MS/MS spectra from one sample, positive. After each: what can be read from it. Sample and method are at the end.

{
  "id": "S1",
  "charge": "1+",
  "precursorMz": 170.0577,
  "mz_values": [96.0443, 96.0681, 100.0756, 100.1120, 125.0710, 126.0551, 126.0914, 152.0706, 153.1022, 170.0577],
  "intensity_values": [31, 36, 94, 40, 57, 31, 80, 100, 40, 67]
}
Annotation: Tentative composition C6H13KNO2+. Another ion of the same compound would help confirm this. Observed at 0.3 min.

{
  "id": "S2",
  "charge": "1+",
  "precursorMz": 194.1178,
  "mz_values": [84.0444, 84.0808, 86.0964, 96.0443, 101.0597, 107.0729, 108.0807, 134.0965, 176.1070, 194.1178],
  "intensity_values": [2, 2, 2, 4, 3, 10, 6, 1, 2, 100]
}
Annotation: Likely formula C11H15NO2 ([M+H]+, ion C11H16NO2+). Observed at 0.3 min.
Peaks: 84.0444 C4H6NO+ (C7H10O lost) | 84.0808 C5H10N+ (C6H6O2 lost) | 86.0964 C5H12N+ (C6H4O2 lost) | 96.0443 C5H6NO+ (C6H10O lost) | 101.0597 C5H9O2+ (C6H7N lost) | 107.0729 C7H9N+• | 108.0807 C7H10N+ (C4H6O2 lost) | 134.0965 C9H12N+ (C2H4O2 lost) | 176.1070 C11H14NO+ (H2O lost) | 194.1178 precursor

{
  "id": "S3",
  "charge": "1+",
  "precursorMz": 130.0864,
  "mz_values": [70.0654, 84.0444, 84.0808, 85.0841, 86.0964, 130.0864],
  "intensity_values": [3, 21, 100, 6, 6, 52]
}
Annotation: Tentatively Pipecolic acid, O=C(O)C1CCCCN1 (C6H11NO2, [M+H]+). Likely class: Carboxylic acids and derivatives. Observed at 0.3 min.
Peaks: 84.0444 C4H6NO+ (C2H6O lost) | 84.0808 C5H10N+ (CH2O2 lost) | 86.0964 C5H12N+ (CO2 lost) | 130.0864 precursor
Candidates for C6H11NO2 [M+H]+, with the chance of each: Pipecolic acid, O=C(O)C1CCCCN1 0.69 | something else 0.31

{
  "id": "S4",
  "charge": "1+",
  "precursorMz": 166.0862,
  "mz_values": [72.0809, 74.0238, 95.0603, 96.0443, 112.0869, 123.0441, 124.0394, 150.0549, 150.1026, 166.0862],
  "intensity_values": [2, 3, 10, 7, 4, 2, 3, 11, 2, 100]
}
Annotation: Likely formula C9H11NO2 ([M+H]+, ion C9H12NO2+). Observed at 0.3 min.
Peaks: 74.0238 C2H4NO2+ (C7H8 lost) | 96.0443 C5H6NO+ (C4H6O lost) | 123.0441 C7H7O2+ (C2H5N lost) | 124.0394 C6H6NO2+ (C3H6 lost) | 150.0549 C8H8NO2+ (CH4 lost) | 166.0862 precursor
Candidates for C9H11NO2 [M+H]+, with the chance of each: 4-(Dimethylamino)benzoic acid, CN(C)c1ccc(C(=O)O)cc1 0.11 | something else 0.89

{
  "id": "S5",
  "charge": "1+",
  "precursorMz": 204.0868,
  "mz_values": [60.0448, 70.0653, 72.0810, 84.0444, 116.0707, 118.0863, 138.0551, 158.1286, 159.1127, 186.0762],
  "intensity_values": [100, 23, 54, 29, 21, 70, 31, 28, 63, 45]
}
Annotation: Likely formula C8H13NO5 ([M+H]+, ion C8H14NO5+). Observed at 0.3 min.
Peaks: 60.0448 C2H6NO+ (C6H8O4 lost) | 70.0653 C4H8N+ (C4H6O5 lost) | 72.0810 C4H10N+ (C4H4O5 lost) | 84.0444 C4H6NO+ (C4H8O4 lost) | 116.0707 C5H10NO2+ (C3H4O3 lost) | 118.0863 C5H12NO2+ (C3H2O3 lost) | 138.0551 C7H8NO2+ (CH6O3 lost) | 186.0762 C8H12NO4+ (H2O lost)

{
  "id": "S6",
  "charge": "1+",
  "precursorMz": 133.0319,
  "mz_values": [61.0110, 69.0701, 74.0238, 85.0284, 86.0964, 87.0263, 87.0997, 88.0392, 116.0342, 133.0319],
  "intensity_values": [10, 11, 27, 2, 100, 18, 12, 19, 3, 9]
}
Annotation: Losses from the precursor: CH2O2 to 87.0263. By mass alone: 69.0701 C5H9+. Observed at 0.3 min.

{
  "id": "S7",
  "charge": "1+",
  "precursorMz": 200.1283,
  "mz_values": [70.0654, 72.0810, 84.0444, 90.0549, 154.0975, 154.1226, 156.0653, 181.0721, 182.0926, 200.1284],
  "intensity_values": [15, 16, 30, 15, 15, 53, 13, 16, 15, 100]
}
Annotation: Likely formula C10H17NO3 ([M+H]+, ion C10H18NO3+). Observed at 0.3 min.
Peaks: 70.0654 C4H8N+ (C6H10O3 lost) | 72.0810 C4H10N+ (C6H8O3 lost) | 84.0444 C4H6NO+ (C6H12O2 lost) | 90.0549 C3H8NO2+ (C7H10O lost) | 154.1226 C9H16NO+ (CH2O2 lost) | 156.0653 C7H10NO3+ (C3H8 lost) | 200.1284 precursor

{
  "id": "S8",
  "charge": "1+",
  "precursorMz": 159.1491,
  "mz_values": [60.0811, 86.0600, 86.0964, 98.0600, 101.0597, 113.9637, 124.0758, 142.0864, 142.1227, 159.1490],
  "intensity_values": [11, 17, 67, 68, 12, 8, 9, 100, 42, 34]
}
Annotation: Likely C3:0 Cadaverine, CCC(=O)NCCCCCN (C8H18N2O, [M+H]+). Much of the strong signal is not assigned to this ion. Observed at 0.3 min.
